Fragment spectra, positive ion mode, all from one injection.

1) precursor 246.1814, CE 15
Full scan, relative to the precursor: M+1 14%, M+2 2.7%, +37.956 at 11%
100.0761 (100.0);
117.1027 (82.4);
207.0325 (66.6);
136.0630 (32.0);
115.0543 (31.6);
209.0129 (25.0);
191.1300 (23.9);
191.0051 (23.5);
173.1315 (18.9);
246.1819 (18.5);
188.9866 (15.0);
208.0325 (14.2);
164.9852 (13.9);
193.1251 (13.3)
By mass alone: 117.1027 C5H13N2O+, 100.0761 C5H10NO+. No formula scored well. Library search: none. Eluted at 23.0 min.

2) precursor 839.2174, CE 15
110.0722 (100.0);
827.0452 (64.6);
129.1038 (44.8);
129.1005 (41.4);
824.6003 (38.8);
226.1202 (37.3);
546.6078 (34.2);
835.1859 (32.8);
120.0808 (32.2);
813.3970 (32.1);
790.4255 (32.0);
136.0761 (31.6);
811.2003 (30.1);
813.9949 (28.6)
By mass alone: 136.0761 C8H10NO+, 120.0808 C8H10N+. No formula scored well. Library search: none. The spectrum may be mixed. Eluted at 14.4 min.

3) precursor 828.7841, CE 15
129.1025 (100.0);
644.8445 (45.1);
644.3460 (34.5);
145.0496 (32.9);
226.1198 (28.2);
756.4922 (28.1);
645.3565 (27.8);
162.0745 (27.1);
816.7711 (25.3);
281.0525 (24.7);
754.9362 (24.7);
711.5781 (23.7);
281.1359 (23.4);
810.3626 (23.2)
No formula scored well. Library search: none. The spectrum may be mixed. Eluted at 14.9 min.

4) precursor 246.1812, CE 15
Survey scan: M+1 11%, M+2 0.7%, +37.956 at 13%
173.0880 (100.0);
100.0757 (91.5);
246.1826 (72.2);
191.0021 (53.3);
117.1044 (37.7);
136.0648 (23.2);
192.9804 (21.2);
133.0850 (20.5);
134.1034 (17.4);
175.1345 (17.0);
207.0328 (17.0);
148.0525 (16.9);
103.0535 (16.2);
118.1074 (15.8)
No formula scored well. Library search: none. Eluted at 19.7 min.

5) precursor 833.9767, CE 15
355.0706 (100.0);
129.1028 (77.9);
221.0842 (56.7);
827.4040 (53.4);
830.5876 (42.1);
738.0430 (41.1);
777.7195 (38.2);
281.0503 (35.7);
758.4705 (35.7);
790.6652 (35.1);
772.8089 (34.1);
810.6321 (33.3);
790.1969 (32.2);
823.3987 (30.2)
By mass alone: 129.1028 C6H13N2O+. No formula scored well. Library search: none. The spectrum may be mixed. Eluted at 14.7 min.

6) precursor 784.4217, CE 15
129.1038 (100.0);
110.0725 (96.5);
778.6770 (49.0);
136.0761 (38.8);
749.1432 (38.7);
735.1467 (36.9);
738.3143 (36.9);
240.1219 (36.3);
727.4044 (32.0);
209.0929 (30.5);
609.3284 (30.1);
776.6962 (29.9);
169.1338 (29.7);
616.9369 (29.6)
By mass alone: 136.0761 C8H10NO+. No formula scored well. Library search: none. The spectrum may be mixed. Eluted at 14.3 min.

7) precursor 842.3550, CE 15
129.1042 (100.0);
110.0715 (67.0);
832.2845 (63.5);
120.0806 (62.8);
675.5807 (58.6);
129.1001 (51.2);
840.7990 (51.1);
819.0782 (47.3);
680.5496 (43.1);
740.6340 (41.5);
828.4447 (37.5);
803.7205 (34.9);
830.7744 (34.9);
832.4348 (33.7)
By mass alone: 120.0806 C8H10N+, 110.0715 C5H8N3+. No formula scored well. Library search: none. The spectrum may be mixed. Eluted at 14.8 min.

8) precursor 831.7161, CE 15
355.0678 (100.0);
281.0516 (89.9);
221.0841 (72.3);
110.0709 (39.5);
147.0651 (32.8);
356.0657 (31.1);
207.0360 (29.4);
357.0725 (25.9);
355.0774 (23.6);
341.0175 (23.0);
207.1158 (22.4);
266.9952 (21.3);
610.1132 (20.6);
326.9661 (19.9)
By mass alone: 110.0709 C5H8N3+. No formula scored well. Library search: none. The spectrum may be mixed. Eluted at 14.2 min.

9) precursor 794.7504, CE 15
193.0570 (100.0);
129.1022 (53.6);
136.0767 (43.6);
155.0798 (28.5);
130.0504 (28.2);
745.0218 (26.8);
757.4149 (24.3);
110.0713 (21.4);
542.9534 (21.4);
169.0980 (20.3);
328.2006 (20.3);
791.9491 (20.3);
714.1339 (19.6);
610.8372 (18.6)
By mass alone: 169.0980 C8H13N2O2+, 136.0767 C8H10NO+, 130.0504 C5H8NO3+, 110.0713 C5H8N3+. No formula scored well. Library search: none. The spectrum may be mixed. Eluted at 14.4 min.

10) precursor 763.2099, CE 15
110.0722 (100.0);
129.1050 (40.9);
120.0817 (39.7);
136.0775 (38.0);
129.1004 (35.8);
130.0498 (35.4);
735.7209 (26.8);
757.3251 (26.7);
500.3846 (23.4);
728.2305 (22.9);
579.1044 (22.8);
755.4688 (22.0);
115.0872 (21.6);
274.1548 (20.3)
By mass alone: 130.0498 C5H8NO3+, 120.0817 C8H10N+, 115.0872 C5H11N2O+. No formula scored well. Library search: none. The spectrum may be mixed. Eluted at 14.4 min.

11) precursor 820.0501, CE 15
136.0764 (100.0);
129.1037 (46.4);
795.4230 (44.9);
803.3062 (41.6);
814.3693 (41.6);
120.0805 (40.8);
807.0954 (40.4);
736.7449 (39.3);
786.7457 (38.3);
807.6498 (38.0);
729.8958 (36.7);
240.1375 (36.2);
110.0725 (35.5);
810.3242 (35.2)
By mass alone: 136.0764 C8H10NO+, 120.0805 C8H10N+. No formula scored well. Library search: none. The spectrum may be mixed. Eluted at 14.6 min.

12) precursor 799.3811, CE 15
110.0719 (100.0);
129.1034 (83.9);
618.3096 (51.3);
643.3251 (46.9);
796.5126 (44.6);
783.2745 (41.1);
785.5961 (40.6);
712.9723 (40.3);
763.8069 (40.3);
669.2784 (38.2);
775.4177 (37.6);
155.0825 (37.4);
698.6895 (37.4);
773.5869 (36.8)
By mass alone: 129.1034 C6H13N2O+. No formula scored well. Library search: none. The spectrum may be mixed. Eluted at 14.3 min.

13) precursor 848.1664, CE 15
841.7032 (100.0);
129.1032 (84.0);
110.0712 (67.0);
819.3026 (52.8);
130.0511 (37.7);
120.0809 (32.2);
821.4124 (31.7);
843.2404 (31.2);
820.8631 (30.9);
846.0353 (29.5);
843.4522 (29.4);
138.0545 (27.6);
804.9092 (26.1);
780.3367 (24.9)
By mass alone: 129.1032 C6H13N2O+, 120.0809 C8H10N+, 110.0712 C5H8N3+. No formula scored well. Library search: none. The spectrum may be mixed. Eluted at 14.5 min.

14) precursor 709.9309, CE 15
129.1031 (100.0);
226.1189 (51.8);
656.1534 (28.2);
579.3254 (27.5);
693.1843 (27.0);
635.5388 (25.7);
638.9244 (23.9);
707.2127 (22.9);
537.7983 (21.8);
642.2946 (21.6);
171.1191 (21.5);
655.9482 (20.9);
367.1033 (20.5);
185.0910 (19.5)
By mass alone: 129.1031 C6H13N2O+. No formula scored well. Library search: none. The spectrum may be mixed. Eluted at 15.3 min.

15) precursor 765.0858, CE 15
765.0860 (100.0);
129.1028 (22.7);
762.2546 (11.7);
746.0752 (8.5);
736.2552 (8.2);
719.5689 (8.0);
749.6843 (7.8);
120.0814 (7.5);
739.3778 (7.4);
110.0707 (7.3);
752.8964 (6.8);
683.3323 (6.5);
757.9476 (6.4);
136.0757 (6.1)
By mass alone: 129.1028 C6H13N2O+, 120.0814 C8H10N+. No formula scored well. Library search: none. The spectrum may be mixed. Eluted at 14.8 min.

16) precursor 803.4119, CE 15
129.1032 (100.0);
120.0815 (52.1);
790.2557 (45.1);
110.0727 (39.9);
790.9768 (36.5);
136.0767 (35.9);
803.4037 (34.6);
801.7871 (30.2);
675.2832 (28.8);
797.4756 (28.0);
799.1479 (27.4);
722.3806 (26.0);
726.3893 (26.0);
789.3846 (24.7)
By mass alone: 136.0767 C8H10NO+, 129.1032 C6H13N2O+, 120.0815 C8H10N+. No formula scored well. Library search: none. The spectrum may be mixed. Eluted at 14.3 min.

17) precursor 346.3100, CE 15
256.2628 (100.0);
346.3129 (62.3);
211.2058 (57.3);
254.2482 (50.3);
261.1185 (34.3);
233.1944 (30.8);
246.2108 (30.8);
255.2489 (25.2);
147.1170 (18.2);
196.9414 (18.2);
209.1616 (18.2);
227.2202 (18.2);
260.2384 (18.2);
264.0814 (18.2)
Tentative composition C23H40NO+. The spectrum may be mixed. Eluted at 21.8 min.

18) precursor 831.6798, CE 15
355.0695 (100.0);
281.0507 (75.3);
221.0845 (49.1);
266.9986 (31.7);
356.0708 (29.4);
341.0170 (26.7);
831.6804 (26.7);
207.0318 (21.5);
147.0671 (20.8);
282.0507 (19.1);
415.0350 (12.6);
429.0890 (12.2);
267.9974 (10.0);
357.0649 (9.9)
By mass alone: 147.0671 C7H7N4+. No formula scored well. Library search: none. The spectrum may be mixed. Eluted at 15.9 min.

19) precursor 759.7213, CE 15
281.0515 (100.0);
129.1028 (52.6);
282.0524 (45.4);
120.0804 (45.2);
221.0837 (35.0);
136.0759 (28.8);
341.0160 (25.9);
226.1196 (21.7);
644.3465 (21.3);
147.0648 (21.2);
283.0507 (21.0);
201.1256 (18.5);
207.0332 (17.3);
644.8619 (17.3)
Reads as multiply charged ion. Another ion of the same compound would help confirm this. Confidence 0.90. The spectrum may be mixed. Eluted at 14.9 min.

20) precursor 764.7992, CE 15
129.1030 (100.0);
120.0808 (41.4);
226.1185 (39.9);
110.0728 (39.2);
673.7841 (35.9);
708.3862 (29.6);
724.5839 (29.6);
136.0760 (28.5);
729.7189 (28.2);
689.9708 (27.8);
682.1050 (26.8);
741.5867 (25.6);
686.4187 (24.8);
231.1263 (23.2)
By mass alone: 136.0760 C8H10NO+, 129.1030 C6H13N2O+, 120.0808 C8H10N+. No formula scored well. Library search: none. The spectrum may be mixed. Eluted at 14.9 min.

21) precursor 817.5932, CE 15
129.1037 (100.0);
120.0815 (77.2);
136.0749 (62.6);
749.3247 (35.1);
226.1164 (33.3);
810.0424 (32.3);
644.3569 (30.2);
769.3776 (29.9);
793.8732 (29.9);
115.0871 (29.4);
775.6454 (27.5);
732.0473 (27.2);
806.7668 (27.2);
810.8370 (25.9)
By mass alone: 120.0815 C8H10N+, 115.0871 C5H11N2O+. No formula scored well. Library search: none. The spectrum may be mixed. Eluted at 14.9 min.

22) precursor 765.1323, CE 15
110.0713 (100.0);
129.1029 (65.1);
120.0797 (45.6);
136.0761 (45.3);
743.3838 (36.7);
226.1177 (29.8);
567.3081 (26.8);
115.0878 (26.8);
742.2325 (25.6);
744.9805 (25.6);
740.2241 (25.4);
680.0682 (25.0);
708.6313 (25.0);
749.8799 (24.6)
By mass alone: 136.0761 C8H10NO+, 129.1029 C6H13N2O+, 110.0713 C5H8N3+. No formula scored well. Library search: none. The spectrum may be mixed. Eluted at 14.2 min.

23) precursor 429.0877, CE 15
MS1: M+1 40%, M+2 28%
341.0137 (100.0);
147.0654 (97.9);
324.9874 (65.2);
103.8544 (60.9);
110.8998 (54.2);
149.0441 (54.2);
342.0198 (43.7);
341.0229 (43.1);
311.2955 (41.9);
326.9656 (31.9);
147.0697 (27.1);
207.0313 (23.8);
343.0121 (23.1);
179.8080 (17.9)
No formula scored well. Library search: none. Eluted at 16.7 min.

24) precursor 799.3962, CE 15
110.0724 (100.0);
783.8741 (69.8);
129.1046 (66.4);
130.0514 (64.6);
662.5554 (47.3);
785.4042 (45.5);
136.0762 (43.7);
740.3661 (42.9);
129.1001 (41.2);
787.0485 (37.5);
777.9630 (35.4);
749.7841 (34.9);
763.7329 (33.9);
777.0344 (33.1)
By mass alone: 136.0762 C8H10NO+. No formula scored well. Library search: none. The spectrum may be mixed. Eluted at 14.6 min.

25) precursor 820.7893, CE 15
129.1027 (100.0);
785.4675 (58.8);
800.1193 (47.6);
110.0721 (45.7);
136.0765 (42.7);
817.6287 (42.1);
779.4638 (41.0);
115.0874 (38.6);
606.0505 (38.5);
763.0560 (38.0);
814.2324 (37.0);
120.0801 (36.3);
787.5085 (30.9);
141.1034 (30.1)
By mass alone: 141.1034 C7H13N2O+, 136.0765 C8H10NO+, 129.1027 C6H13N2O+, 115.0874 C5H11N2O+. No formula scored well. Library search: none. The spectrum may be mixed. Eluted at 14.4 min.

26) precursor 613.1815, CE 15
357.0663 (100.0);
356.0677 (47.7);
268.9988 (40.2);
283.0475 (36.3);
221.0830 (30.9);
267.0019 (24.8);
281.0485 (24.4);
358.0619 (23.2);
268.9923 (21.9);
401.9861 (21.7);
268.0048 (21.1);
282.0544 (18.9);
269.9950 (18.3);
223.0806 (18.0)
No formula scored well. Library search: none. Eluted at 16.5 min.

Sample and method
Instrument: Waters SYNAPT G2-S
